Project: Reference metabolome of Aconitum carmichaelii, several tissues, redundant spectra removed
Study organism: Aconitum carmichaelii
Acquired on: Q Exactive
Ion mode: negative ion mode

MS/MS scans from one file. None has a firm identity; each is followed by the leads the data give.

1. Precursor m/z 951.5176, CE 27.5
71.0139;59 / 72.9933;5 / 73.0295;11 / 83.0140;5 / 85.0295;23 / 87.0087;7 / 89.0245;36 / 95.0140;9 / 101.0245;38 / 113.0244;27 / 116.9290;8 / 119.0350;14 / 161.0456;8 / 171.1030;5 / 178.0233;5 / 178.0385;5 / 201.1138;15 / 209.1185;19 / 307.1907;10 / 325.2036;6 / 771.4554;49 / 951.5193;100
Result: Precursor loses C6H12O6 to 771.4554. By mass alone: 171.1030 C9H15O3-, 113.0244 C5H5O3-, 101.0245 C4H5O3-, 95.0140 C5H3O2-, 89.0245 C3H5O3-, 87.0087 C3H3O3-, 85.0295 C4H5O2-, 83.0140 C4H3O2-, 73.0295 C3H5O2-, 72.9933 C2HO3-, 71.0139 C3H3O2-. Possible markers: 113.0244 (hexuronic acid or hexose fragment), 89.0245 (lactate). No confident formula. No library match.

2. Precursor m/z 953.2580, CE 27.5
71.0137;2 / 85.0297;1 / 96.9598;1 / 151.0035;3 / 159.0452;1 / 183.0455;2 / 211.0401;3 / 227.0344;2 / 253.1463;1 / 255.0301;41 / 283.0251;100 / 284.0310;7 / 285.0414;8 C15H9O6- / 514.1122;15 C25H22O12-• / 515.1208;12 C25H23O12- / 557.1346;1 / 677.1741;1 / 689.1697;4 / 719.1919;2 / 731.1838;81 C34H35O18- / 732.1852;3
Result: Likely formula C42H50O25 ([M-H]-, ion C42H49O25-).

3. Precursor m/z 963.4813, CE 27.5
71.0139;16 C3H3O2- / 83.0503;7 C5H7O- / 85.0295;5 C4H5O2- / 89.0244;11 C3H5O3- / 101.0246;10 C4H5O3- / 125.0244;5 C6H5O3- / 125.0974;4 C8H13O- / 153.0925;5 C9H13O2- / 163.1129;7 C11H15O- / 197.1184;7 C11H17O3- / 209.1185;100 C12H17O3- / 227.1286;11 C12H19O4- / 287.1661;7 C18H23O3- / 305.1759;30 C18H25O4- / 323.1844;10 / 397.1356;15 C15H25O12- / 415.1459;6 C15H27O13- / 685.3138;8 C26H53O20- / 703.3171;11 C33H51O16- / 895.4321;10 C45H67O18- / 913.4421;20 C45H69O19- / 931.4542;9 C45H71O20-
Result: Ion formula probably C46H75O21-.
Structure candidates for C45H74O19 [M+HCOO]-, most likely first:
  CC1CCC2(OC1)OC1CC3C4CCC5CC(OC6OC(CO)C(OC7OC(CO)C(O)C(O)C7OC7OC(CO)C(O)C(O)C7O)C(O)C6O)C(O)CC5(C)C4CCC3(C)C1C2C: 0.14
  CC(CCC1(O)OC2CC3C4CC=C5CC(O)CC(OC6OC(CO)C(O)C(O)C6O)C5(C)C4CCC3(C)C2C1C)COC1OC(CO)C(O)C(O)C1OC1OC(C)C(O)C(O)C1O: 0.05
  Melongoside O, CC(CCC1(O)OC2CC3C4CC=C5CC(OC6OC(CO)C(O)C(OC7OC(CO)C(O)C(O)C7O)C6O)CCC5(C)C4CCC3(C)C2C1C)COC1OC(CO)C(O)C(O)C1O: 0.03
  not listed: 0.78
